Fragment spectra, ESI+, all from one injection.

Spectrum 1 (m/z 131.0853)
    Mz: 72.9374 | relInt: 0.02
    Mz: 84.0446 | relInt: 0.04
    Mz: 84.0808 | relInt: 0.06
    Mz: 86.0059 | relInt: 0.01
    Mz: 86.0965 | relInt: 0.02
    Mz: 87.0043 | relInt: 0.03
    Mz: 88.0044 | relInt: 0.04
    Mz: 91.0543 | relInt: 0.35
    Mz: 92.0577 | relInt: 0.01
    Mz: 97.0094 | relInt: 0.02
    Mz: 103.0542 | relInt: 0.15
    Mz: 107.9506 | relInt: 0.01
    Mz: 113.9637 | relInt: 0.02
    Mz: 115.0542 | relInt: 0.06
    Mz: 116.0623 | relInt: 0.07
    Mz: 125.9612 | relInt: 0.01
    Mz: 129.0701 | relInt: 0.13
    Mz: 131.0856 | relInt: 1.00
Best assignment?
Neutral losses: C2H4 to 103.0542. By mass alone: 129.0701 C10H9+, 115.0542 C9H7+, 103.0542 C8H7+, 91.0543 C7H7+. Often a marker: 91.0543 (benzyl or tropylium); isomers are possible. It comes off at 277 s.

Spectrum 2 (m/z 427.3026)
    Mz: 115.0366 | relInt: 0.37 | label: C3H8NaO3+
    Mz: 335.2561 | relInt: 0.04 | label: C19H36NaO3+ (loss of C3H8O3)
    Mz: 427.3029 | relInt: 1.00 | label: precursor
What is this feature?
The ion is C22H44NaO6+. Confidence 0.94. It comes off at 379 s.

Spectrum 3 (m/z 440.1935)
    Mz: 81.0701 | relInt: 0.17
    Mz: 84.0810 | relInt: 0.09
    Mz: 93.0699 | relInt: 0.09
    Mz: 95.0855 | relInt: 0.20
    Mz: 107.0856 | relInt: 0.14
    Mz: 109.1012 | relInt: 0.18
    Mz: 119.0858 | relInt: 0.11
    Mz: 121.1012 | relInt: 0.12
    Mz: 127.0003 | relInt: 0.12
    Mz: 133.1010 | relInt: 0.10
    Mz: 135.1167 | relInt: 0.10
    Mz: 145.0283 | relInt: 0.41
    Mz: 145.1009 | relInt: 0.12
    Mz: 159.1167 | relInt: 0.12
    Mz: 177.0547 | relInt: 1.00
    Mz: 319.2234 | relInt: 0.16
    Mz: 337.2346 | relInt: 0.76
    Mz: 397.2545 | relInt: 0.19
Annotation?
Tentative formulas, best first: C20H31N3O6P+ (91% of fragment height). By mass alone: 159.1167 C12H15+, 145.1009 C11H13+, 135.1167 C10H15+, 133.1010 C10H13+, 121.1012 C9H13+, 119.0858 C9H11+, 109.1012 C8H13+, 107.0856 C8H11+, 95.0855 C7H11+, 93.0699 C7H9+, 84.0810 C5H10N+, 81.0701 C6H9+. It comes off at 271 s.

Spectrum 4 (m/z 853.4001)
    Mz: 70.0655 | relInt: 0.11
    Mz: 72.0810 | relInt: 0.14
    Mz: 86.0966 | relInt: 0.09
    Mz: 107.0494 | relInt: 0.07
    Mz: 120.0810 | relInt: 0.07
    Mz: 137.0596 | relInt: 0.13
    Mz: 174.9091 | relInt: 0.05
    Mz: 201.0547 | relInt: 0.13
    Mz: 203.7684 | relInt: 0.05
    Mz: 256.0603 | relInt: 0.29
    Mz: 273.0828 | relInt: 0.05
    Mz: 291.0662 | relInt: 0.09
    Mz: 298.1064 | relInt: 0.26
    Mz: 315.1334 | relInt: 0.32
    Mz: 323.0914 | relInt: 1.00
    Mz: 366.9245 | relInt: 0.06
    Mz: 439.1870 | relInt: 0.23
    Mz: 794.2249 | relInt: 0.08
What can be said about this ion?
By mass alone: 120.0810 C8H10N+, 107.0494 C7H7O+, 86.0966 C5H12N+, 72.0810 C4H10N+, 70.0655 C4H8N+. It comes off at 238 s.

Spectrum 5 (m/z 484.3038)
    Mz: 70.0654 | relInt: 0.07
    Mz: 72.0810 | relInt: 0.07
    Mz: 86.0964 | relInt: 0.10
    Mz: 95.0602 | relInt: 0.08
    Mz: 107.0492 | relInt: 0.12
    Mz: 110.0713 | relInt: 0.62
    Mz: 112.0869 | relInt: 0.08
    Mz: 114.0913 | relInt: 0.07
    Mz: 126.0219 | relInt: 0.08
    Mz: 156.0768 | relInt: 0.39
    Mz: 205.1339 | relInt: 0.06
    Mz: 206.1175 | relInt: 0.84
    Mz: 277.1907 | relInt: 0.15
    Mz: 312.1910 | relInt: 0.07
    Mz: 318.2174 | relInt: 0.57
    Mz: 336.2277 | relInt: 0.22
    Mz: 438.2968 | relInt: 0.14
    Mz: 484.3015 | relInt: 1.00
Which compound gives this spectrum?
By mass alone: 156.0768 C6H10N3O2+, 114.0913 C6H12NO+, 112.0869 C5H10N3+, 110.0713 C5H8N3+, 107.0492 C7H7O+, 95.0602 C5H7N2+, 86.0964 C5H12N+, 72.0810 C4H10N+, 70.0654 C4H8N+. Often a marker: 110.0713 (histidine immonium); isomers are possible. It comes off at 202 s.

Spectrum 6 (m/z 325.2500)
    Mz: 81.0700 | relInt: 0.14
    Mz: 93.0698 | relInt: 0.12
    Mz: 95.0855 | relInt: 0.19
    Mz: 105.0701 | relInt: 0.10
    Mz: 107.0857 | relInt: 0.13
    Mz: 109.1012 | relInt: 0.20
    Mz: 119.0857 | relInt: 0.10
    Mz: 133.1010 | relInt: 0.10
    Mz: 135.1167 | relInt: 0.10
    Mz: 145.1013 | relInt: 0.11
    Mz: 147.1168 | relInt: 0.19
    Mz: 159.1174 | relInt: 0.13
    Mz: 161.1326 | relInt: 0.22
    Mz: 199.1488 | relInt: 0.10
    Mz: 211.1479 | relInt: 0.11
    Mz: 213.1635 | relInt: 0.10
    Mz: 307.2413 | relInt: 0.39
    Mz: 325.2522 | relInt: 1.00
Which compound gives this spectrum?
By mass alone: 161.1326 C12H17+, 159.1174 C12H15+, 147.1168 C11H15+, 145.1013 C11H13+, 135.1167 C10H15+, 133.1010 C10H13+, 119.0857 C9H11+, 109.1012 C8H13+, 107.0857 C8H11+, 105.0701 C8H9+, 95.0855 C7H11+, 93.0698 C7H9+, 81.0700 C6H9+. It comes off at 281 s.

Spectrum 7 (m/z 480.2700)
    Mz: 57.0703 | relInt: 0.02
    Mz: 58.0657 | relInt: 0.02
    Mz: 81.0701 | relInt: 0.03
    Mz: 86.0965 | relInt: 0.02
    Mz: 88.0393 | relInt: 1.00 | label: C3H6NO2+
    Mz: 95.0855 | relInt: 0.06 | label: C7H11+
    Mz: 98.9841 | relInt: 0.02
    Mz: 104.1070 | relInt: 0.13 | label: C5H14NO+
    Mz: 107.0860 | relInt: 0.02
    Mz: 109.1009 | relInt: 0.03
    Mz: 126.0219 | relInt: 0.06
    Mz: 155.0102 | relInt: 0.27 | label: C3H8O5P+
    Mz: 308.2940 | relInt: 0.20 | label: C20H38NO+
    Mz: 393.2424 | relInt: 0.03
    Mz: 433.9673 | relInt: 0.02
    Mz: 452.1731 | relInt: 0.02
    Mz: 462.2724 | relInt: 0.02
    Mz: 463.2804 | relInt: 0.06
What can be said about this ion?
Best ion formula, uncertain: C22H43NO8P+. Confidence 0.59. It comes off at 368 s.

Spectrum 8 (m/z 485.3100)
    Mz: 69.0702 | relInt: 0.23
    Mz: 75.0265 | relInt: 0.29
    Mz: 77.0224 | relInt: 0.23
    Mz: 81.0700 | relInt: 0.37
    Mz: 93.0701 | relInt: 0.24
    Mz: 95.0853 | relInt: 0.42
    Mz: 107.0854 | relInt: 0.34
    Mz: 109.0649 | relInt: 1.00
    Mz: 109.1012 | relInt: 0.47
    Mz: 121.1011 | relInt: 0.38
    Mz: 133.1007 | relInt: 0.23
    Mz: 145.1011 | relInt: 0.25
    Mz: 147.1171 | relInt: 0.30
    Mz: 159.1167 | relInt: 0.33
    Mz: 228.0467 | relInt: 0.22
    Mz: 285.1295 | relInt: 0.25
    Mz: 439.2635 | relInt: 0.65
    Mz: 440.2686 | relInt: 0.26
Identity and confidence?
By mass alone: 159.1167 C12H15+, 147.1171 C11H15+, 145.1011 C11H13+, 133.1007 C10H13+, 121.1011 C9H13+, 109.1012 C8H13+, 109.0649 C7H9O+, 107.0854 C8H11+, 95.0853 C7H11+, 93.0701 C7H9+, 81.0700 C6H9+, 69.0702 C5H9+. It comes off at 281 s.

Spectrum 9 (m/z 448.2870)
    Mz: 75.0265 | relInt: 0.86 | label: C3H7S+
    Mz: 81.0699 | relInt: 0.07 | label: C6H9+
    Mz: 92.0528 | relInt: 0.32 | label: C3H10NS+
    Mz: 95.0855 | relInt: 0.23 | label: C7H11+
    Mz: 107.0853 | relInt: 0.07 | label: C8H11+
    Mz: 109.1011 | relInt: 0.19 | label: C8H13+
    Mz: 151.0753 | relInt: 1.00 | label: C9H11O2+
    Mz: 155.0105 | relInt: 0.07
    Mz: 175.1489 | relInt: 0.06 | label: C13H19+
    Mz: 191.1063 | relInt: 0.37 | label: C12H15O2+
    Mz: 205.1222 | relInt: 0.07 | label: C13H17O2+
    Mz: 207.1738 | relInt: 0.06 | label: C14H23O+
    Mz: 277.1618 | relInt: 0.08 | label: C17H25OS+
    Mz: 298.2192 | relInt: 0.55 | label: C17H32NOS+
    Mz: 322.1635 | relInt: 0.06
    Mz: 323.1685 | relInt: 0.26 | label: C18H27O3S+
    Mz: 400.2827 | relInt: 0.07
    Mz: 448.2903 | relInt: 0.10 | label: precursor
Identity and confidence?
Likely formula C26H41NO3S ([M+H]+, ion C26H42NO3S+). Confidence 0.87. It comes off at 399 s.
Possible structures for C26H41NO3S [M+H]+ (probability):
- CSCCNC(=O)C(C)CCCC(C)=CCCC1(C)CCc2cc(O)c(C)c(C)c2O1 (in silico): 0.16
- other: 0.84

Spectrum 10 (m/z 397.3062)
    Mz: 69.0702 | relInt: 0.12 | label: C5H9+
    Mz: 70.0654 | relInt: 1.00 | label: C4H8N+
    Mz: 81.0701 | relInt: 0.08 | label: C6H9+
    Mz: 87.0918 | relInt: 0.49 | label: C4H11N2+
    Mz: 88.0757 | relInt: 0.10 | label: C4H10NO+
    Mz: 95.0855 | relInt: 0.08 | label: C7H11+
    Mz: 109.1012 | relInt: 0.07 | label: C8H13+
    Mz: 119.0856 | relInt: 0.07 | label: C9H11+
    Mz: 145.1012 | relInt: 0.06 | label: C11H13+
    Mz: 151.0753 | relInt: 0.12 | label: C9H11O2+
    Mz: 163.0755 | relInt: 0.12 | label: C10H11O2+
    Mz: 275.2008 | relInt: 0.07
    Mz: 332.2583 | relInt: 0.33 | label: C21H34NO2+ (loss of CH7NO2)
    Mz: 361.2855 | relInt: 0.32 | label: C22H37N2O2+ (loss of 2 H2O)
    Mz: 362.2720 | relInt: 0.06
    Mz: 379.2957 | relInt: 0.54 | label: C22H39N2O3+ (loss of H2O)
    Mz: 380.3002 | relInt: 0.07
    Mz: 397.3076 | relInt: 0.29 | label: precursor
Annotation?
Best ion formula, uncertain: C22H41N2O4+. Confidence 0.73. It comes off at 284 s.

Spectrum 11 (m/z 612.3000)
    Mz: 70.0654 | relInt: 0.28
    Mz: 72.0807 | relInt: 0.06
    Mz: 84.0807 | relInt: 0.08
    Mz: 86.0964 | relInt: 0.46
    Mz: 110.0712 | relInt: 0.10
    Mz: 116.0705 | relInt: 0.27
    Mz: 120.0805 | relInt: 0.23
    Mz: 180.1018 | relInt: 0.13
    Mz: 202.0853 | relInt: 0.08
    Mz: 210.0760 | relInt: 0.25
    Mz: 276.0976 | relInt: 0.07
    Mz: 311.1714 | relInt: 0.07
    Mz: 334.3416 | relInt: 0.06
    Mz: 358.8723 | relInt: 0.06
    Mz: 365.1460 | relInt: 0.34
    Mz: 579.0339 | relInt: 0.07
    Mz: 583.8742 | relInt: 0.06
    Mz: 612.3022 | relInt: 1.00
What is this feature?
By mass alone: 120.0805 C8H10N+, 116.0705 C5H10NO2+, 110.0712 C5H8N3+, 86.0964 C5H12N+, 84.0807 C5H10N+, 72.0807 C4H10N+, 70.0654 C4H8N+. Often a marker: 120.0805 (phenylalanine immonium), 110.0712 (histidine immonium), 86.0964 (leucine or isoleucine immonium); isomers are possible. It comes off at 234 s.

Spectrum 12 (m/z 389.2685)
    Mz: 81.0701 | relInt: 0.25 | label: C6H9+
    Mz: 93.0701 | relInt: 0.33 | label: C7H9+
    Mz: 95.0855 | relInt: 0.28 | label: C7H11+
    Mz: 107.0855 | relInt: 0.27 | label: C8H11+
    Mz: 109.1012 | relInt: 0.18 | label: C8H13+
    Mz: 121.1011 | relInt: 0.20 | label: C9H13+
    Mz: 133.1008 | relInt: 0.19 | label: C10H13+
    Mz: 135.1171 | relInt: 0.16 | label: C10H15+
    Mz: 145.1014 | relInt: 0.26 | label: C11H13+
    Mz: 157.1011 | relInt: 0.25 | label: C12H13+
    Mz: 159.1169 | relInt: 0.34 | label: C12H15+
    Mz: 199.1479 | relInt: 0.18 | label: C15H19+
    Mz: 211.1480 | relInt: 0.18 | label: C16H19+
    Mz: 317.2258 | relInt: 0.17 | label: C24H29+ (loss of H8O4)
    Mz: 335.2374 | relInt: 0.37 | label: C24H31O+ (loss of 3 H2O)
    Mz: 353.2482 | relInt: 1.00 | label: C24H33O2+ (loss of 2 H2O)
    Mz: 371.2579 | relInt: 0.64 | label: C24H35O3+ (loss of H2O)
    Mz: 389.2706 | relInt: 0.51 | label: precursor
What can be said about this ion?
[M+H-2H2O]+ of C24H40O6; probably CC(CCC(=O)O)C1CCC2C3C(O)C(O)C4CC(O)CCC4(C)C3CC(O)C12C or a near isomer. Class: Steroids and steroid derivatives. Confidence 0.81. It comes off at 267 s.
Possible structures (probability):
- 3beta,7alpha,12alpha-Trihydroxychol-5-en-24-oic Acid, CC(CCC(=O)O)C1CCC2C3C(O)C=C4CC(O)CCC4(C)C3CC(O)C12C as [M+H-H2O]+: 0.11
- CC(CCC(=O)O)C1CCC2C3C(O)C(O)C4CC(O)CCC4(C)C3CC(O)C12C as [M+H-2H2O]+: 0.05
- CC(CCC(=O)O)C1CCC2C3C(=O)C(O)C4CC(O)CCC4(C)C3CCC12C as [M+H-H2O]+: 0.04
- other: 0.80

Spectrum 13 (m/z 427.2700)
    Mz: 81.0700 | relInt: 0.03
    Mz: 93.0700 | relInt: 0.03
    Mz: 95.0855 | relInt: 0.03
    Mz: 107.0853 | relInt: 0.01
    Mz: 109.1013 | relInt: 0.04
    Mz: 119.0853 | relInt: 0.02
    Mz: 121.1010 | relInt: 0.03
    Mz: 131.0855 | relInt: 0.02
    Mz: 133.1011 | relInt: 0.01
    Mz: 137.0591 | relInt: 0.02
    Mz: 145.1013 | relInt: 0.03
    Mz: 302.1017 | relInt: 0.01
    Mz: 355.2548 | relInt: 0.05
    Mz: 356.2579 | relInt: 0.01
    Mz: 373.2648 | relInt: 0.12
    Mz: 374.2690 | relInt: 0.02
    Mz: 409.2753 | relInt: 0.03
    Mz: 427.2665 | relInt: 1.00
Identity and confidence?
By mass alone: 145.1013 C11H13+, 133.1011 C10H13+, 131.0855 C10H11+, 121.1010 C9H13+, 119.0853 C9H11+, 109.1013 C8H13+, 107.0853 C8H11+, 95.0855 C7H11+, 93.0700 C7H9+, 81.0700 C6H9+. It comes off at 252 s.

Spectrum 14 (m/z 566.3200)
    Mz: 86.0964 | relInt: 0.20 | label: C5H12N+
    Mz: 91.0541 | relInt: 0.02
    Mz: 104.1070 | relInt: 1.00 | label: C5H14NO+
    Mz: 146.9819 | relInt: 0.14 | label: C2H5NaO4P+
    Mz: 507.2478 | relInt: 0.30 | label: C25H41NaO7P+ (loss of C3H9N)
    Mz: 508.2623 | relInt: 0.02
    Mz: 554.8704 | relInt: 0.02
Which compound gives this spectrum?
A weak lead: LPC 20:4, C28H50NO7P, [M+Na]+. Confidence 0.54. It comes off at 363 s.

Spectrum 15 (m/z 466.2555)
    Mz: 57.0704 | relInt: 0.03
    Mz: 58.0656 | relInt: 0.04 | label: C3H8N+
    Mz: 69.0702 | relInt: 0.03
    Mz: 81.0698 | relInt: 0.09 | label: C6H9+
    Mz: 83.0857 | relInt: 0.03
    Mz: 84.0808 | relInt: 0.21 | label: C5H10N+
    Mz: 86.0966 | relInt: 0.03
    Mz: 88.0394 | relInt: 1.00 | label: C3H6NO2+
    Mz: 95.0855 | relInt: 0.04 | label: C7H11+
    Mz: 104.1070 | relInt: 0.25 | label: C5H14NO+
    Mz: 109.1017 | relInt: 0.03
    Mz: 133.1014 | relInt: 0.02
    Mz: 135.1171 | relInt: 0.02
    Mz: 155.0104 | relInt: 0.27 | label: C3H8O5P+
    Mz: 184.0736 | relInt: 0.04
    Mz: 346.3133 | relInt: 0.02
    Mz: 395.2953 | relInt: 0.12
    Mz: 413.3041 | relInt: 0.11
Best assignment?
Best ion formula, uncertain: C21H41NO8P+. This ion alone may not settle the call. Confidence 0.52. It comes off at 350 s.

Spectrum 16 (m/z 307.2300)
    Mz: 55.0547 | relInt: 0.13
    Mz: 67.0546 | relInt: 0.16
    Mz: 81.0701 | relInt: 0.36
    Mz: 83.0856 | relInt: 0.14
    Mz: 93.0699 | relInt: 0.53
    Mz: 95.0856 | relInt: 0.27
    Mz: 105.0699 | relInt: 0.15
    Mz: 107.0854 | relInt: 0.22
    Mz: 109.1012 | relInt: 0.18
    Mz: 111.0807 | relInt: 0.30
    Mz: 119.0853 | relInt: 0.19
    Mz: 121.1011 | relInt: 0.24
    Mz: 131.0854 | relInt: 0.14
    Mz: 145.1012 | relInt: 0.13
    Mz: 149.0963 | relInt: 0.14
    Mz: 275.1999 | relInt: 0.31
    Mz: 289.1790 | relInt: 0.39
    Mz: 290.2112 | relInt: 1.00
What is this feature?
By mass alone: 107.0854 C8H11+, 105.0699 C8H9+, 95.0856 C7H11+, 93.0699 C7H9+, 83.0856 C6H11+, 81.0701 C6H9+, 67.0546 C5H7+, 55.0547 C4H7+. It comes off at 299 s.

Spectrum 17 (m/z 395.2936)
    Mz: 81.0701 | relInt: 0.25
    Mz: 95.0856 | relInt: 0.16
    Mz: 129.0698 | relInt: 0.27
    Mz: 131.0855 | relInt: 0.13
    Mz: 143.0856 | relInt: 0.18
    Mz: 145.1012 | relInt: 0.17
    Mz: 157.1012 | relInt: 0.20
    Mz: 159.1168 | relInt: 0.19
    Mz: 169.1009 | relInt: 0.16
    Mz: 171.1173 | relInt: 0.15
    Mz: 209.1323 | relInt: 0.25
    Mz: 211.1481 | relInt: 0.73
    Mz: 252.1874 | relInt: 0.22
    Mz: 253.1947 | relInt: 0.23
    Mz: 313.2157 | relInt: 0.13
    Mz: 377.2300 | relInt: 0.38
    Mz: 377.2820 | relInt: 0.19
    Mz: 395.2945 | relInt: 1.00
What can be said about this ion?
By mass alone: 171.1173 C13H15+, 169.1009 C13H13+, 159.1168 C12H15+, 157.1012 C12H13+, 145.1012 C11H13+, 143.0856 C11H11+, 131.0855 C10H11+, 129.0698 C10H9+, 95.0856 C7H11+, 81.0701 C6H9+. It comes off at 248 s.

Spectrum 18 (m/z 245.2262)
    Mz: 81.0700 | relInt: 0.23 | label: C6H9+
    Mz: 93.0700 | relInt: 0.21 | label: C7H9+
    Mz: 95.0855 | relInt: 0.30 | label: C7H11+
    Mz: 105.0700 | relInt: 0.22 | label: C8H9+
    Mz: 107.0854 | relInt: 0.19 | label: C8H11+
    Mz: 119.0855 | relInt: 0.24 | label: C9H11+
    Mz: 121.1010 | relInt: 0.20 | label: C9H13+
    Mz: 133.1012 | relInt: 0.36 | label: C10H13+
    Mz: 145.1012 | relInt: 0.16 | label: C11H13+
    Mz: 147.1168 | relInt: 0.28 | label: C11H15+ (loss of C7H14)
    Mz: 149.1326 | relInt: 0.18 | label: C11H17+ (loss of C7H12)
    Mz: 157.1016 | relInt: 0.19
    Mz: 161.1324 | relInt: 0.29 | label: C12H17+ (loss of C6H12)
    Mz: 175.1485 | relInt: 0.21 | label: C13H19+ (loss of C5H10)
    Mz: 185.1327 | relInt: 0.22
    Mz: 199.1481 | relInt: 0.51
    Mz: 227.1803 | relInt: 0.16
    Mz: 245.2262 | relInt: 1.00 | label: precursor
Annotation?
The ion is C18H29+. Confidence 1.00. It comes off at 324 s.
Possible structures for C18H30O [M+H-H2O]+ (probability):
- octadeca-7,9,12,15-tetraen-6-ol, CCC=CCC=CCC=CC=CC(O)CCCCC: 0.30
- octadeca-6,10,12,15-tetraen-9-ol, CCC=CCC=CC=CC(O)CC=CCCCCC: 0.19
- octadeca-4,6,9,12-tetraen-3-ol, CCCCCC=CCC=CCC=CC=CC(O)CC: 0.08
- octadeca-3,5,9,12-tetraen-7-ol, CCC=CC=CC(O)CC=CCC=CCCCCC: 0.04
- other: 0.39

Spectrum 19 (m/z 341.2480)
    Mz: 95.0855 | relInt: 0.09 | label: C7H11+
    Mz: 107.0855 | relInt: 0.10 | label: C8H11+
    Mz: 119.0855 | relInt: 0.08 | label: C9H11+
    Mz: 121.1011 | relInt: 0.10 | label: C9H13+
    Mz: 123.0804 | relInt: 0.14 | label: C8H11O+
    Mz: 133.1012 | relInt: 0.09 | label: C10H13+
    Mz: 147.1170 | relInt: 0.11 | label: C11H15+
    Mz: 159.1170 | relInt: 0.08 | label: C12H15+
    Mz: 199.1483 | relInt: 0.11 | label: C15H19+
    Mz: 213.1637 | relInt: 0.09 | label: C16H21+
    Mz: 271.2054 | relInt: 0.16 | label: C19H27O+ (loss of C4H6O)
    Mz: 281.2256 | relInt: 0.10 | label: C21H29+ (loss of C2H4O2)
    Mz: 283.1689 | relInt: 0.10 | label: C19H23O2+ (loss of C4H10)
    Mz: 284.1723 | relInt: 0.45
    Mz: 285.1753 | relInt: 0.10
    Mz: 305.2258 | relInt: 0.10 | label: C23H29+ (loss of 2 H2O)
    Mz: 323.2368 | relInt: 0.41 | label: C23H31O+ (loss of H2O)
    Mz: 341.2476 | relInt: 1.00 | label: precursor
Which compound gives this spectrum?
Best ion formula, uncertain: C23H33O2+. Confidence 0.54. It comes off at 326 s.

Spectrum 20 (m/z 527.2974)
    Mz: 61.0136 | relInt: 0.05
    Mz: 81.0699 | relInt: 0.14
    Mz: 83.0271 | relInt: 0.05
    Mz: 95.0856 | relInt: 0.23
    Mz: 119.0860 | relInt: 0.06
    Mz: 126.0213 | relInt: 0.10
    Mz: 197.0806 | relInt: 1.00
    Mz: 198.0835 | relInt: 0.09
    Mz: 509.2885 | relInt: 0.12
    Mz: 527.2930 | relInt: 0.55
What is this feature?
Neutral losses: H2O to 509.2885. By mass alone: 119.0860 C9H11+, 95.0856 C7H11+, 81.0699 C6H9+. It comes off at 310 s.

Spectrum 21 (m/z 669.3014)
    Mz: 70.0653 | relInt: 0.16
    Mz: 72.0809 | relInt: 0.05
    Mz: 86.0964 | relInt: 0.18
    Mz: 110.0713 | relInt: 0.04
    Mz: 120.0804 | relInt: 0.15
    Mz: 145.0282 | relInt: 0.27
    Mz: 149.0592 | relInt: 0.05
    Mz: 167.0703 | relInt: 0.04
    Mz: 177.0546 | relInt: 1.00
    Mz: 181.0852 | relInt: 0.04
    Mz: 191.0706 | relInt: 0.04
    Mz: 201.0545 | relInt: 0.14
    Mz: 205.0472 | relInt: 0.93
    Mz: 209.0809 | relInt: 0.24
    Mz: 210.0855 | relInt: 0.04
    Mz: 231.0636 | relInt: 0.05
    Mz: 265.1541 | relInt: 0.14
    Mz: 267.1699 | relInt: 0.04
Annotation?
By mass alone: 120.0804 C8H10N+, 86.0964 C5H12N+, 70.0653 C4H8N+. Often a marker: 86.0964 (leucine or isoleucine immonium), 70.0653 (proline immonium); isomers are possible. It comes off at 215 s.

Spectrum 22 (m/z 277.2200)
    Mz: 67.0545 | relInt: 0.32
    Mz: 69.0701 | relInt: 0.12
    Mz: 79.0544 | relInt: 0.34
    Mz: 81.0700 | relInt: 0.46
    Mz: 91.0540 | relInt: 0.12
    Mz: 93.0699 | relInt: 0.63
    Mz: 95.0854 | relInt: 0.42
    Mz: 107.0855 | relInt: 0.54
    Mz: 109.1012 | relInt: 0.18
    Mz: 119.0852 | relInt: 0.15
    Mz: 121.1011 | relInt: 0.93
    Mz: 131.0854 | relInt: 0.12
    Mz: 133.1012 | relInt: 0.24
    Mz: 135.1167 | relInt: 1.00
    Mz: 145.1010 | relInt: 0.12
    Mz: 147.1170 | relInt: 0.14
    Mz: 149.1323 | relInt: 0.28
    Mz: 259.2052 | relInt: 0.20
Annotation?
By mass alone: 69.0701 C5H9+, 67.0545 C5H7+. It comes off at 209 s.

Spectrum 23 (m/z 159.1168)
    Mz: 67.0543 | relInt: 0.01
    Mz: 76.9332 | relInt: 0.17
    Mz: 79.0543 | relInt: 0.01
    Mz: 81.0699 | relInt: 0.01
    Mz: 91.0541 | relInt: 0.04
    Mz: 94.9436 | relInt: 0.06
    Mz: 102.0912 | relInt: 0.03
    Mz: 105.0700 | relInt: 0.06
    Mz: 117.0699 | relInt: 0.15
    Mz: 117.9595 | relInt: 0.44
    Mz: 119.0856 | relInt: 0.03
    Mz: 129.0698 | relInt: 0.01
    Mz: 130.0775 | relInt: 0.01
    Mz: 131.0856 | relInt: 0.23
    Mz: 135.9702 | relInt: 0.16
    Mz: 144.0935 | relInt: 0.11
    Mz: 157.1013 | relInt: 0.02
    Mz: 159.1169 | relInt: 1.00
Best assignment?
The ion is C12H15+. It comes off at 314 s.

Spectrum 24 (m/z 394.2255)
    Mz: 67.0546 | relInt: 0.97 | label: C5H7+
    Mz: 69.0704 | relInt: 0.61 | label: C5H9+
    Mz: 70.0654 | relInt: 0.88
    Mz: 81.0701 | relInt: 1.00 | label: C6H9+
    Mz: 93.0700 | relInt: 0.54 | label: C7H9+
    Mz: 95.0855 | relInt: 0.82 | label: C7H11+
    Mz: 107.0490 | relInt: 0.58 | label: C7H7O+
    Mz: 107.0857 | relInt: 0.57 | label: C8H11+
    Mz: 109.1011 | relInt: 0.96 | label: C8H13+
    Mz: 119.0855 | relInt: 0.42 | label: C9H11+
    Mz: 121.1011 | relInt: 0.55 | label: C9H13+
    Mz: 123.1169 | relInt: 0.41 | label: C9H15+
    Mz: 147.0806 | relInt: 0.44 | label: C10H11O+
    Mz: 161.1329 | relInt: 0.41 | label: C12H17+
    Mz: 245.1896 | relInt: 0.42 | label: C17H25O+
    Mz: 277.2161 | relInt: 0.83
    Mz: 359.1897 | relInt: 0.93 | label: C18H31O5S+ (loss of H2O + NH3)
    Mz: 377.2808 | relInt: 0.49
What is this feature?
Best ion formula, uncertain: C18H36NO6S+. This ion alone may not settle the call. Confidence 0.84. It comes off at 273 s.

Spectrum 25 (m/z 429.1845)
    Mz: 70.0654 | relInt: 0.06 | label: C4H8N+
    Mz: 76.0394 | relInt: 0.11 | label: C2H6NO2+
    Mz: 81.0701 | relInt: 0.08 | label: C6H9+
    Mz: 95.0857 | relInt: 0.08 | label: C7H11+
    Mz: 107.0856 | relInt: 0.07 | label: C8H11+
    Mz: 109.1012 | relInt: 0.07 | label: C8H13+
    Mz: 118.0860 | relInt: 0.13 | label: C5H12NO2+
    Mz: 119.0853 | relInt: 0.05 | label: C9H11+
    Mz: 145.1009 | relInt: 0.05 | label: C11H13+
    Mz: 147.1170 | relInt: 0.06 | label: C11H15+
    Mz: 160.0425 | relInt: 0.08 | label: C6H10NO2S+
    Mz: 161.1326 | relInt: 0.06 | label: C12H17+
    Mz: 244.1001 | relInt: 0.06 | label: C11H18NO3S+
    Mz: 337.2526 | relInt: 0.05
    Mz: 341.1690 | relInt: 0.36 | label: C15H30N2NaOS2+ (loss of C3H4O3)
    Mz: 342.1556 | relInt: 0.05 | label: C17H28NO2S2+ (loss of CH6NNaO2)
    Mz: 411.2874 | relInt: 0.06
    Mz: 429.1849 | relInt: 1.00 | label: precursor
Annotation?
Likely formula C18H34N2O4S2 ([M+Na]+, ion C18H34N2NaO4S2+). This ion alone may not settle the call. Confidence 0.70. It comes off at 250 s.

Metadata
Sample origin: Homo sapiens
MS platform: Q Exactive
Preparation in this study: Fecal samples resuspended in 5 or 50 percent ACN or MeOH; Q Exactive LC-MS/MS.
Material: feces
Extract: 50% acetonitrile
Study: Fecal characterization test dataset
